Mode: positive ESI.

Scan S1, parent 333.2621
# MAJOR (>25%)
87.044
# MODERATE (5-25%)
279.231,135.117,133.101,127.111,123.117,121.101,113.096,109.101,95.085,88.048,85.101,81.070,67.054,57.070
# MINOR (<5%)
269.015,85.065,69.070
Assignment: Best ion formula, uncertain: C18H37O5+. (p = 0.51). Eluted at 341 s.
Peak assignments: 57.070 = C4H9+; 67.054 = C5H7+; 81.070 = C6H9+; 85.101 = C6H13+; 87.044 = C4H7O2+; 95.085 = C7H11+; 109.101 = C8H13+; 113.096 = C7H13O+; 121.101 = C9H13+; 123.117 = C9H15+; 127.111 = C8H15O+; 133.101 = C10H13+; 135.117 = C10H15+ loss of C8H22O5; 279.231 = C18H31O2+ loss of 3 H2O

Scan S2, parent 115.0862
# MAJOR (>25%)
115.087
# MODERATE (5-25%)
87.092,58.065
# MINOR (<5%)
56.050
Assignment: [M+H]+ of C5H10N2O; best candidate, uncertain: 1,3-Dimethyl-2-imidazolidinone, CN1CCN(C)C1=O. (p = 0.68). Eluted at 341 s.
Peak assignments: 56.050 = C3H6N+ loss of C2H5NO; 58.065 = C3H8N+ loss of C2H3NO; 87.092 = C4H11N2+ loss of CO; 115.087 = precursor
Chance of each structure for C5H10N2O [M+H]+: 1,3-Dimethyl-2-imidazolidinone, CN1CCN(C)C1=O: 0.68; 1-methylpiperazin-2-one, CN1CCNCC1=O: 0.07; other: 0.25

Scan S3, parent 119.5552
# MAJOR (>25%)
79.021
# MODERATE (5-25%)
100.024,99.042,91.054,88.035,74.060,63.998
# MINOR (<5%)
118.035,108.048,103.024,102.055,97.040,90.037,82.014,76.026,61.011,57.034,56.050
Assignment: Formula: undetermined. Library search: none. Eluted at 342 s.

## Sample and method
Organism or sample type: Loxodonta africana
Instrument: Q Exactive
Method: LC-MS/MS, Q Exactive, DDA
Material: feces
Extract: 50% methanol
Data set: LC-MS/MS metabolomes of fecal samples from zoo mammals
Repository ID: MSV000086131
